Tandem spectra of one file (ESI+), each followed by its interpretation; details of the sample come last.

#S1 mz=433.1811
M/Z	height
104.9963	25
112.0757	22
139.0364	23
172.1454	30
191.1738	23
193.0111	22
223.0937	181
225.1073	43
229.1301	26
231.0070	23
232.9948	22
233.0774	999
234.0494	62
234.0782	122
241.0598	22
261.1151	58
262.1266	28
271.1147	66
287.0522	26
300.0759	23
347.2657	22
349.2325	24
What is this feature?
Tentative formulas, best first: C18H29N2O10+, score 0.13. RT = 2.0 min

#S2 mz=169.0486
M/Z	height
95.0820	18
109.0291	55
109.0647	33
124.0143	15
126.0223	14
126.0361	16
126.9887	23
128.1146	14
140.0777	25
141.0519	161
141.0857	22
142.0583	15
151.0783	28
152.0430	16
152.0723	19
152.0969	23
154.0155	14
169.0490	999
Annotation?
C8H9O4+; most likely C8H8O4 as [M+H]+. No structure assigned. RT = 2.1 min

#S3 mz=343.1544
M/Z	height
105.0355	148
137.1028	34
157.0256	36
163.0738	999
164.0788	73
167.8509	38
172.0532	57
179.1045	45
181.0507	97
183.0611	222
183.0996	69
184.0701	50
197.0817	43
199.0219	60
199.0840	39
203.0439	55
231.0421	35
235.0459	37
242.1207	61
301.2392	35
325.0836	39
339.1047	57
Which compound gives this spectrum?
[M+H]+ of C20H22O5; a weak lead is Di(propylene glycol) dibenzoate, CC(COCC(C)OC(=O)c1ccccc1)OC(=O)c1ccccc1 or something close to it. (p = 0.57). RT = 2.1 min.
Fragment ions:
  m/z 197.0817 C10H13O4+
  m/z 183.0996 C10H15O3+
  m/z 181.0507 C9H9O4+
  m/z 163.0738 C10H11O2+
Chance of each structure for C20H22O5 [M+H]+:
  Di(propylene glycol) dibenzoate, CC(COCC(C)OC(=O)c1ccccc1)OC(=O)c1ccccc1: 0.43
  2-(2-benzoyloxypropoxy)propyl benzoate, CC(COC(=O)c1ccccc1)OCC(C)OC(=O)c1ccccc1: 0.03
  not listed: 0.54

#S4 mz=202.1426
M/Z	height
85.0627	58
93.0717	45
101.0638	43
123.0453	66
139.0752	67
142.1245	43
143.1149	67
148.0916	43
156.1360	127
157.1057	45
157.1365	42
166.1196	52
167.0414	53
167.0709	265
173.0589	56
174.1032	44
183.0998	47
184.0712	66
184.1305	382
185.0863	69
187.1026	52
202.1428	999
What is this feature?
Ion formula probably C10H20NO3+. RT = 2.1 min

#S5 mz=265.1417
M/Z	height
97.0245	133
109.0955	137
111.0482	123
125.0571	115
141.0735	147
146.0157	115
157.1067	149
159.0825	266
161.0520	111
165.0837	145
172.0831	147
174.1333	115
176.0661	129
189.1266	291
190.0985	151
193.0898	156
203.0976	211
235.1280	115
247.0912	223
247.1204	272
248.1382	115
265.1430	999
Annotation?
Ion formula probably C15H21O4+. A better scan would help confirm this. Some main peaks are unassigned, so the spectrum may be mixed. RT = 2.1 min

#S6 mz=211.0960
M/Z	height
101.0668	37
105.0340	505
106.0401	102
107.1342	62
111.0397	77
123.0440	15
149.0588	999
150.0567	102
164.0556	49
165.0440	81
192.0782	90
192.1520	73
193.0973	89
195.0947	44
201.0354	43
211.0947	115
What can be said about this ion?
[M+H]+ of C11H14O4, probably 2-(2-Hydroxyethoxy)ethyl benzoate, O=C(OCCOCCO)c1ccccc1. Likely class: Benzene and substituted derivatives. A better scan would help confirm this. (p = 0.76). RT = 2.1 min.
Fragment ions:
  m/z 211.0947 C11H15O4+ precursor
  m/z 149.0588 C9H9O2+
  m/z 105.0340 C7H5O+ benzoyl
Chance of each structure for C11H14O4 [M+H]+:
  2-(2-Hydroxyethoxy)ethyl benzoate, O=C(OCCOCCO)c1ccccc1: 0.76
  not listed: 0.24

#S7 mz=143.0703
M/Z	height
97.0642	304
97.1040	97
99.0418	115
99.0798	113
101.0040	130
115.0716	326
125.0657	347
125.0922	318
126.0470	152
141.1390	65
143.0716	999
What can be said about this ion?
Ion formula probably C7H11O3+. RT = 2.1 min

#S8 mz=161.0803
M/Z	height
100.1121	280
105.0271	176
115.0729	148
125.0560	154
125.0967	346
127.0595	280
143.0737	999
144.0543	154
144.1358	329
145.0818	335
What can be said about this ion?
C7H13O4+; most likely C7H12O4 as [M+H]+. No structure assigned. RT = 2.1 min

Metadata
Source: Homo sapiens
Acquired on: maXis
Method: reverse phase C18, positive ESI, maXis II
Extract: 80% methanol
Material: skin swab
Treatment: decomposition of donor body outdoors
Clinical group: deceased
Data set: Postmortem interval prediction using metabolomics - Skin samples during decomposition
